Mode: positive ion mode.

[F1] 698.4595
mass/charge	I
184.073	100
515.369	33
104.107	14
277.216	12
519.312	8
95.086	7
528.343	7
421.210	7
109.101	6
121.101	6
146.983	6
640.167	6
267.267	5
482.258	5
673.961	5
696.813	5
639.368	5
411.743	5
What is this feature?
Fragments with one fitting formula: 121.101 C9H13+, 109.101 C8H13+, 104.107 C5H14NO+, 95.086 C7H11+. Retention time: 22.7 min.

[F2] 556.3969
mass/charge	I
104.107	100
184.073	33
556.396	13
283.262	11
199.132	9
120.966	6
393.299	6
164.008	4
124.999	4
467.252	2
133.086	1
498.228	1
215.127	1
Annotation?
Tentative formulas, best first: C27H59NO8P+ (score 0.86, explains 81%). If right, neutral C27H58NO8P, [M+H]+. If C27H59NO8P+: assigned ions: 393.299 C24H41O4+, 283.262 C18H35O2+, 199.132 C11H19O3+, 184.073 C5H15NO4P+, 104.107 C5H14NO+. Retention time: 22.8 min.

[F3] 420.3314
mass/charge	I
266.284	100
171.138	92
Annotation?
Tentative composition C22H46NO6+. Retention time: 22.9 min.
Annotated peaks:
  171.138: C10H19O2+
  266.284: C18H36N+

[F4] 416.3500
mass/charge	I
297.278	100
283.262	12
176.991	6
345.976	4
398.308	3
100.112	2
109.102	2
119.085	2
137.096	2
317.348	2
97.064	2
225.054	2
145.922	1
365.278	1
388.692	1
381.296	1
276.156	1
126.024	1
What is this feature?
Tentative formulas, best first: C27H46NO2+ (score 0.45, explains 54%). Retention time: 23.0 min.

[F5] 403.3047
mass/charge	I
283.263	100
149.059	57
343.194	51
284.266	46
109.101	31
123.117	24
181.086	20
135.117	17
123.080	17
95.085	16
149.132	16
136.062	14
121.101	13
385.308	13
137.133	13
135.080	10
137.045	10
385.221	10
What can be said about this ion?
Fragments with one fitting formula: 149.132 C11H17+, 137.133 C10H17+, 135.117 C10H15+, 123.117 C9H15+, 121.101 C9H13+, 109.101 C8H13+, 95.085 C7H11+. Retention time: 23.1 min.

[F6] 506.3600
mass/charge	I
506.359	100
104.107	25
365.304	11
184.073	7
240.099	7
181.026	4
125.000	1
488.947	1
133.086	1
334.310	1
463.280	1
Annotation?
C26H53NO6P+; most likely C26H52NO6P as [M+H]+. No structure assigned. Likely class: Glycerophospholipids. Retention time: 23.3 min.
Annotated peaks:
  104.107: C5H14NO+
  125.000: C2H6O4P+
  181.026: C5H10O5P+
  184.073: C5H15NO4P+
  240.099: C8H19NO5P+
  365.304: C23H41O3+
  506.359: C26H53NO6P+ (precursor)

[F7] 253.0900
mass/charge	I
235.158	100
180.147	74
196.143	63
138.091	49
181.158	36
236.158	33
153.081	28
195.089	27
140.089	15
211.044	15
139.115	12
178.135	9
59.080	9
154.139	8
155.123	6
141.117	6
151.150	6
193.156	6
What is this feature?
Precursor loses C3H6 to 211.044. Retention time: 23.3 min.

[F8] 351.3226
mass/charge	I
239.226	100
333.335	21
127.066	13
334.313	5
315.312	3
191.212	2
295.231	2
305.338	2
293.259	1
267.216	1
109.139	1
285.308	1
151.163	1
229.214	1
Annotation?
Tentative composition C19H39N6+. A better scan would help confirm this. Much of the strong signal is not assigned to this ion. Retention time: 23.4 min.

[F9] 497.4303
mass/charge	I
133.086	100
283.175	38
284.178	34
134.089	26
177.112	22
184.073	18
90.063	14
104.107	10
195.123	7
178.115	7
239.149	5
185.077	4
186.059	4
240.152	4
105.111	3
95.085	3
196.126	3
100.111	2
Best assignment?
Fragments with one fitting formula: 133.086 C6H13O3+, 104.107 C5H14NO+. Retention time: 23.4 min.

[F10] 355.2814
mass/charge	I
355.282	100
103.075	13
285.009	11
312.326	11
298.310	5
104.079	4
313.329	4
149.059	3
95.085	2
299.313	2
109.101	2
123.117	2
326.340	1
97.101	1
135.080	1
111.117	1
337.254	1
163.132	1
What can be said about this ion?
Fragments with one fitting formula: 123.117 C9H15+, 111.117 C8H15+, 109.101 C8H13+, 103.075 C5H11O2+, 97.101 C7H13+, 95.085 C7H11+. Retention time: 23.4 min.

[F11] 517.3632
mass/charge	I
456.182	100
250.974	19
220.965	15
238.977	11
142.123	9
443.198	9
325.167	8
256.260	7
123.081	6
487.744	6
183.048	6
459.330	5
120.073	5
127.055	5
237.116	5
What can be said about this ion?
Fragments with one fitting formula: 142.123 C8H16NO+, 123.081 C8H11O+. Retention time: 23.5 min.

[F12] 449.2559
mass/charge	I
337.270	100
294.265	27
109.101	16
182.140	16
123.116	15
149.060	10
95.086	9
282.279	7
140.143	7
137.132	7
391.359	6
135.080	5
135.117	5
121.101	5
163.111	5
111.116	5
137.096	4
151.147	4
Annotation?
Fragments with one fitting formula: 140.143 C9H18N+, 137.132 C10H17+, 135.117 C10H15+, 135.080 C9H11O+, 123.116 C9H15+, 109.101 C8H13+, 95.086 C7H11+. Retention time: 24.0 min.

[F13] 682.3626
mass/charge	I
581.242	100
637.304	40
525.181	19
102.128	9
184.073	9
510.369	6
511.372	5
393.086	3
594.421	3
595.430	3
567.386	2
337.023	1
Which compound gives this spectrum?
Precursor loses C2H7N to 637.304. Fragments with one fitting formula: 102.128 C6H16N+. Tentative formulas, best first: C35H56NO10S+ (score 0.09, explains 91%). Retention time: 24.4 min.

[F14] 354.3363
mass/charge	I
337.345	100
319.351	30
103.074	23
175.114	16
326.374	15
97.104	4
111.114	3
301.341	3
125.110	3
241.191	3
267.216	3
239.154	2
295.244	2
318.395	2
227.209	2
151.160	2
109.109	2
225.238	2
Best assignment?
Ion formula C22H44NO2+; adduct and structure open. A better scan would help confirm this. Much of the strong signal is not assigned to this ion. Retention time: 24.6 min.

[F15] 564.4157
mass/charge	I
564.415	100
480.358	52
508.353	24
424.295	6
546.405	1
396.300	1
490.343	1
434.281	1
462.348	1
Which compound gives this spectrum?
Tentative composition C35H54N3O3+. Retention time: 24.6 min.
Annotated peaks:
  424.295: C26H38N3O2+
  480.358: C30H46N3O2+ loss of C5H8O
  508.353: C31H46N3O3+ loss of C4H8
  564.415: C35H54N3O3+ (precursor)

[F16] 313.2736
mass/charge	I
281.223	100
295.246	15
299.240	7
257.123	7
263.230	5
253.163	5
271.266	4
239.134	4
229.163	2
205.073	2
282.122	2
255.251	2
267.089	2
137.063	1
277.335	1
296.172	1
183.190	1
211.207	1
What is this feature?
Ion formula C19H37O3+; adduct and structure open. A better scan would help confirm this. Much of the strong signal is not assigned to this ion. Retention time: 24.7 min.

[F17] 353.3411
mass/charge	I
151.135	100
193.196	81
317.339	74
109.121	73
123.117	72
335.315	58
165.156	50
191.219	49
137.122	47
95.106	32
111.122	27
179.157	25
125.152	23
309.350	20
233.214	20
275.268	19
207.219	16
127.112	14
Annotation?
Ion formula C23H45O2+; adduct and structure open. A better scan would help confirm this. Much of the strong signal is not assigned to this ion. Retention time: 24.8 min.

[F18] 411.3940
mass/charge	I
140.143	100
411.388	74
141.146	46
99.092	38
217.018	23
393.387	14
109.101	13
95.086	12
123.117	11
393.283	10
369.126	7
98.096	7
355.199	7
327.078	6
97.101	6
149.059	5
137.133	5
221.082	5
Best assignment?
Fragments with one fitting formula: 140.143 C9H18N+, 137.133 C10H17+, 123.117 C9H15+, 109.101 C8H13+, 99.092 C5H11N2+, 98.096 C6H12N+, 97.101 C7H13+, 95.086 C7H11+. Retention time: 24.8 min.

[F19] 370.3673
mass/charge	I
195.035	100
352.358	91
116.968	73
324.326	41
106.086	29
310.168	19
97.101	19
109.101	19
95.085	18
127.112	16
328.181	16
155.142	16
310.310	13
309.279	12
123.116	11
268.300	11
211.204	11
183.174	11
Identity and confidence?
Tentative composition C23H48NO2+. Retention time: 24.9 min.
Annotated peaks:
  95.085: C7H11+
  97.101: C7H13+
  106.086: C4H12NO2+
  109.101: C8H13+
  123.116: C9H15+
  127.112: C8H15O+
  155.142: C10H19O+
  183.174: C12H23O+
  268.300: C18H38N+
  310.310: C20H40NO+ loss of C3H8O
  324.326: C21H42NO+ loss of C2H6O
  352.358: C23H46NO+ loss of H2O

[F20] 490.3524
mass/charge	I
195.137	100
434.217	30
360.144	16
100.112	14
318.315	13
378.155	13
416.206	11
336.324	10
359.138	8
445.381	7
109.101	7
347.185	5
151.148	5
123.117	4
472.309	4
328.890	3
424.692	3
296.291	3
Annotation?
Fragments with one fitting formula: 109.101 C8H13+, 100.112 C6H14N+. Retention time: 25.0 min.

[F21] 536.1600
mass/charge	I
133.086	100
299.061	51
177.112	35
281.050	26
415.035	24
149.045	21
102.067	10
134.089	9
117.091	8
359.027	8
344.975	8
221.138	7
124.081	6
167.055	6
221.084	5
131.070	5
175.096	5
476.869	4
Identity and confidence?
Fragments with one fitting formula: 133.086 C6H13O3+, 117.091 C6H13O2+. Retention time: 25.1 min.

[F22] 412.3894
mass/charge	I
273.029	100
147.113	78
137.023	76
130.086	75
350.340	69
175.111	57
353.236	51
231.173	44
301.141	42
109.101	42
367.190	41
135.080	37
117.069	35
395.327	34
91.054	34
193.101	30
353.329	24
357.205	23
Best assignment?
Fragments with one fitting formula: 147.113 C6H15N2O2+, 135.080 C9H11O+, 130.086 C6H12NO2+, 117.069 C9H9+, 109.101 C8H13+, 91.054 C7H7+. Retention time: 25.3 min.

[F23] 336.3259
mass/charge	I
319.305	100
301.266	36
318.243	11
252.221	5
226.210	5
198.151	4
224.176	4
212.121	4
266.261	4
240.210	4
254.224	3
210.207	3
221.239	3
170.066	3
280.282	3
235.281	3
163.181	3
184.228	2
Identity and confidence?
Ion formula C22H42NO+; adduct and structure open. A better scan would help confirm this. Much of the strong signal is not assigned to this ion. Retention time: 25.4 min.

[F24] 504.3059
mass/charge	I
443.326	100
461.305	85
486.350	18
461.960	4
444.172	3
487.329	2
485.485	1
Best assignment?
Ion formula C23H48NNaO7P+; adduct and structure open. A better scan would help confirm this. Much of the strong signal is not assigned to this ion. Retention time: 25.4 min.

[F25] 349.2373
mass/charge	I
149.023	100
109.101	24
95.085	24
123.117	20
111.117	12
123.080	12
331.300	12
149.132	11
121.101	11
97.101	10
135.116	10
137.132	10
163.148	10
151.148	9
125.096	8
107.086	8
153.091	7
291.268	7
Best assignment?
C21H33O4+; most likely C21H32O4 as [M+H]+. No structure assigned. Retention time: 25.7 min.
Annotated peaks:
  95.085: C7H11+
  97.101: C7H13+
  107.086: C8H11+
  109.101: C8H13+
  111.117: C8H15+
  121.101: C9H13+
  123.080: C8H11O+
  123.117: C9H15+
  125.096: C8H13O+
  135.116: C10H15+
  137.132: C10H17+
  149.023: C8H5O3+
  149.132: C11H17+
  151.148: C11H19+
  153.091: C9H13O2+
  163.148: C12H19+

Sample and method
Sample origin: Homo sapiens
Mass spectrometer: LTQ Orbitrap Velos
Material: primary human airway epithelial cells
Extract: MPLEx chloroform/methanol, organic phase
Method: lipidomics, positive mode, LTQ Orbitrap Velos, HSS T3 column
Treatment: icMERS-CoV infection
Time: 0 h
Project: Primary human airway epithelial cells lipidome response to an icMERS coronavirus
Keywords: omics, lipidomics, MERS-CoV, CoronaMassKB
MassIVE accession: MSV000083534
